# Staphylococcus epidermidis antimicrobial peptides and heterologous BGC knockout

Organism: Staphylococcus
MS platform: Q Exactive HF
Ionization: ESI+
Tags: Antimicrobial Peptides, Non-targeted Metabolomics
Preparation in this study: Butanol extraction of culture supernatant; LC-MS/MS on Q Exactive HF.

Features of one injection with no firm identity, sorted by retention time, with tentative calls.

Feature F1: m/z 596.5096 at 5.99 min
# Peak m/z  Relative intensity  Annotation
89.060  100
57.071  90  C4H9+
71.086  72  C5H11+
85.102  45  C6H13+
59.050  23  C3H7O+
74.097  22
101.096  20  C6H13O+
133.086  16
73.065  15  C4H9O+
145.122  12  C8H17O2+
117.091  12  C6H13O2+
55.055  11  C4H7+
83.086  10  C6H11+
97.101  6  C7H13+
217.241  6
99.117  6  C7H15+
177.112  6
69.070  5  C5H9+
Annotation: Tentative composition C32H70NO8+. Likely class: Organooxygen compounds.

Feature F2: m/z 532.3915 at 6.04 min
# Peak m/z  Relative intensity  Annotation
74.097  100
303.347  30
303.314  19
57.070  19  C4H9+
Annotation: Tentative composition C32H55NO3P+.

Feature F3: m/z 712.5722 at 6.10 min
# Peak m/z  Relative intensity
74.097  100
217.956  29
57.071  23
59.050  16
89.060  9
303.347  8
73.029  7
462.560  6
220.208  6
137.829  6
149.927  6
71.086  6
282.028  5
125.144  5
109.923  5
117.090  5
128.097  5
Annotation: Small ions: 89.060 C4H9O2+, 74.097 C4H12N+, 73.029 C3H5O2+, 71.086 C5H11+, 59.050 C3H7O+.

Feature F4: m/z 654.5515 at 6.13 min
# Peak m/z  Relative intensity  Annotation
71.086  100  C5H11+
57.071  86  C4H9+
85.102  65  C6H13+
59.050  53  C3H7O+
74.097  34
117.091  18  C6H13O2+
219.139  17  C14H19O2+
89.060  14
99.117  9  C7H15+
113.133  6  C8H17+
69.071  5  C5H9+
87.044  5  C4H7O2+
479.546  5
95.131  4
302.081  4
193.965  4
Annotation: Tentative composition C35H76NO9+.

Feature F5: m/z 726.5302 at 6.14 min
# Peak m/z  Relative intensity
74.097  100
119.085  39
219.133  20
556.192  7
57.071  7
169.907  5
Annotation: Small ions: 119.085 C9H11+, 74.097 C4H12N+.

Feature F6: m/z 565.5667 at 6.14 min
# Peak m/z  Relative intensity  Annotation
282.279  100  C18H36NO+
310.310  92  C20H40NO+
281.295  25  C18H37N2+
309.326  17
299.306  11  C18H39N2O+
327.337  10  C20H43N2O+
74.097  9  C4H12N+
324.325  4
Annotation: Likely N-[2-(hexadecanoylamino)ethyl]octadecanamide, CCCCCCCCCCCCCCCCCC(=O)NCCNC(=O)CCCCCCCCCCCCCCC or a close isomer (C36H72N2O2, [M+H]+).
Possible structures for C36H72N2O2 [M+H]+ (probability): N-[2-(hexadecanoylamino)ethyl]octadecanamide, CCCCCCCCCCCCCCCCCC(=O)NCCNC(=O)CCCCCCCCCCCCCCC 0.73; other 0.27

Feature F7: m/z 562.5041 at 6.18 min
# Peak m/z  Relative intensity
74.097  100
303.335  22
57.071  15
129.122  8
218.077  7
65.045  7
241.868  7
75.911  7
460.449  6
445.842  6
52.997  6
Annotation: Tentative formulas, best first: C32H68NO6+, score 0.12. Small ions: 74.097 C4H12N+.

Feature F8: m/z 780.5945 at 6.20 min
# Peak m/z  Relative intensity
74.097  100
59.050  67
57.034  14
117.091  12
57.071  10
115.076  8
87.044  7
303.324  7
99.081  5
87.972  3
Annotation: Small ions: 117.091 C6H13O2+, 115.076 C6H11O2+, 87.044 C4H7O2+, 74.097 C4H12N+.

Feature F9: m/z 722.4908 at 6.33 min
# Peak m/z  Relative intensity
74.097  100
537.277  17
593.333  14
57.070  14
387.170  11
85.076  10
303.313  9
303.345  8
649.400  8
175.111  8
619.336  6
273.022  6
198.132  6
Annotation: Small ions: 85.076 C4H9N2+, 74.097 C4H12N+, 57.070 C4H9+.

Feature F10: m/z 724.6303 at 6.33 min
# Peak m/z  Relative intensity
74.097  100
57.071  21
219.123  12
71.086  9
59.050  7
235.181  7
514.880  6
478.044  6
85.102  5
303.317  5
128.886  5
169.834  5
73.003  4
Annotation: Small ions: 74.097 C4H12N+, 71.086 C5H11+, 59.050 C3H7O+.

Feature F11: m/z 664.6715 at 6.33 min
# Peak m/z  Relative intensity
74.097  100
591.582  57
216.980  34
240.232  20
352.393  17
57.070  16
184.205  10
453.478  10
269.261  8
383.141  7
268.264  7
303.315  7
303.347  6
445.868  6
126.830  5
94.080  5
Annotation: Small ions: 74.097 C4H12N+, 57.070 C4H9+.

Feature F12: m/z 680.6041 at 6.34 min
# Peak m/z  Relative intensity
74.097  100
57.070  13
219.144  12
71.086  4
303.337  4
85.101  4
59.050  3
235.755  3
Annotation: Small ions: 74.097 C4H12N+, 57.070 C4H9+.

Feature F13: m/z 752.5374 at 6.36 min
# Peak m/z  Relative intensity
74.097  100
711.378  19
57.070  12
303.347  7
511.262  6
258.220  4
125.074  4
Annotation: Small ions: 74.097 C4H12N+, 57.070 C4H9+.

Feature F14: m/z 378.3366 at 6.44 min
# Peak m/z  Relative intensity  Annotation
378.336  100  C24H44NO2+ precursor
217.056  35
280.228  13  C17H30NO2+
234.223  10
320.259  10  C20H34NO2+
69.070  9  C5H9+
292.228  9  C18H30NO2+
206.190  8  C14H24N+
278.212  8  C17H28NO2+
250.178  7
303.338  7
55.055  4  C4H7+
Annotation: Tentative composition C24H44NO2+.

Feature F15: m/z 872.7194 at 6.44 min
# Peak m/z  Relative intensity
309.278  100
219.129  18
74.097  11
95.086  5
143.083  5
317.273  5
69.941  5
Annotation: Small ions: 95.086 C7H11+, 74.097 C4H12N+.

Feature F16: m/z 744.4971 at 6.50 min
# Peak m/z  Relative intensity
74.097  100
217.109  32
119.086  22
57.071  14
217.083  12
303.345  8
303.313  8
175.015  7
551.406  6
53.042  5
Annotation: Small ions: 119.086 C9H11+, 74.097 C4H12N+.

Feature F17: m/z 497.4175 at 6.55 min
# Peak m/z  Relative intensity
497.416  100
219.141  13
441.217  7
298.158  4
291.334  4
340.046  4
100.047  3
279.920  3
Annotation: Tentative composition C28H58NaO5+. Another ion of the same compound would help confirm this.

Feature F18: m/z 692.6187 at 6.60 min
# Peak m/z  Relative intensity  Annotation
74.097  100
219.137  15
57.070  11  C4H9+
517.462  6  C34H61O3+
432.223  5
97.090  5
258.039  4
Annotation: Tentative composition C43H82NO5+.

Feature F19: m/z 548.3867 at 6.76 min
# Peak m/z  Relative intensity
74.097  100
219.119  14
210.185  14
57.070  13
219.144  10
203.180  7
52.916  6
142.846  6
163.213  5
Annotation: Small ions: 74.097 C4H12N+, 57.070 C4H9+.

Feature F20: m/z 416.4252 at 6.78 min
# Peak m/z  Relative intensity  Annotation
416.425  100  C29H54N+ precursor
220.206  15  C15H26N+
248.237  11  C17H30N+
57.070  2  C4H9+
104.103  1
71.086  1  C5H11+
104.110  1
217.891  1
109.974  1
140.839  1
303.317  1
Annotation: Likely formula C29H54N ([M]+, ion C29H54N+).
Possible structures for C29H54N [M]+ (probability): 4-decyl-1-tetradecylpyridin-1-ium, CCCCCCCCCCCCCC[n+]1ccc(CCCCCCCCCC)cc1 0.24; 3-decyl-1-tetradecylpyridin-1-ium, CCCCCCCCCCCCCC[n+]1cccc(CCCCCCCCCC)c1 0.12; 1,4-didodecylpyridin-1-ium, CCCCCCCCCCCCc1cc[n+](CCCCCCCCCCCC)cc1 0.04; CCCCCCCCCCCCCC[N+](C)(C)CCCCCCCc1ccccc1 (in silico) 0.03; CCCCCCCCCCCC[N+](C)(C)CCCCCCCCCc1ccccc1 (in silico) 0.03; other 0.54

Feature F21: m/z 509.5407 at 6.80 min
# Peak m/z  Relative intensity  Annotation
298.347  100  C20H44N+
57.071  20  C4H9+
219.133  17
509.537  16  C33H69N2O+ precursor
71.086  10  C5H11+
85.101  9  C6H13+
158.189  6
303.341  5
434.373  4
371.958  4
59.908  4
111.870  4
Annotation: Tentative composition C33H69N2O+.
Possible structures for C33H68N2O [M+H]+ (probability): 1,1-didecyl-3-dodecylurea, CCCCCCCCCCCCNC(=O)N(CCCCCCCCCC)CCCCCCCCCC 0.12; other 0.88

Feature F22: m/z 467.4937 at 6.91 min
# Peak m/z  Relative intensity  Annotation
282.279  100  C18H36NO+
254.248  40  C16H32NO+
467.493  34  C30H63N2O+ precursor
219.756  23
72.045  12  C3H6NO+
421.287  11
311.128  7
139.929  7
Annotation: Tentative composition C30H63N2O+.

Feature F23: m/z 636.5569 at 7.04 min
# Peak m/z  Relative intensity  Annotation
74.097  100
240.232  62  C15H30NO+
425.445  33
269.257  29
219.129  24
57.070  13  C4H9+
303.344  7
66.045  6
389.680  6
78.058  6
64.079  6
92.105  5
Annotation: Tentative composition C39H74NO5+. This scan alone may not settle the call.

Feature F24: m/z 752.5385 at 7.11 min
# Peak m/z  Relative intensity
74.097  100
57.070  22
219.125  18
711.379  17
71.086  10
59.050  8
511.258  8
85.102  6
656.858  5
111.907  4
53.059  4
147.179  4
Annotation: Small ions: 85.102 C6H13+, 74.097 C4H12N+, 71.086 C5H11+, 57.070 C4H9+.

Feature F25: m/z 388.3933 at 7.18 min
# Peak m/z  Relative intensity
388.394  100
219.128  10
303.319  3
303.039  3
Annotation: Tentative composition C27H50N+.
